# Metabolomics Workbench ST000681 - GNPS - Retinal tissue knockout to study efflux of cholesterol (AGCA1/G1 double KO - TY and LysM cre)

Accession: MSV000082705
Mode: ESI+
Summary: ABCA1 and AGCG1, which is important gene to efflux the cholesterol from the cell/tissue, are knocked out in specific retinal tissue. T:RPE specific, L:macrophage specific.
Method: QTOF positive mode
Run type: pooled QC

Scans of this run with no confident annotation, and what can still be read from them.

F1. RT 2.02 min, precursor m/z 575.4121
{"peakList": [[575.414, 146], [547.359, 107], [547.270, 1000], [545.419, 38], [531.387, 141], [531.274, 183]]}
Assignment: Ion formula probably C29H60NaO9+. This ion alone may not settle the call. Some main peaks are unassigned, so the spectrum may be mixed.

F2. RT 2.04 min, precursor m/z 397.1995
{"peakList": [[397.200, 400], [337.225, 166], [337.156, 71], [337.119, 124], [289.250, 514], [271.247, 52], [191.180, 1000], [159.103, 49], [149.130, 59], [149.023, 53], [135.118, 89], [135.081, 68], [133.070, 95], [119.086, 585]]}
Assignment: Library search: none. Formula: undetermined. Low-mass fragments fit 135.118 C10H15+, 135.081 C9H11O+, 119.086 C9H11+.

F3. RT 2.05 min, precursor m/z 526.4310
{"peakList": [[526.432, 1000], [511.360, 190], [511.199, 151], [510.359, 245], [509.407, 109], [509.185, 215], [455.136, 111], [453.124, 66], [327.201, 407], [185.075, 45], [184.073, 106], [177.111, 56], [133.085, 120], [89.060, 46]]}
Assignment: Ion C27H60NO8+, likely [M+NH4]+ of C27H56O8; structure open.
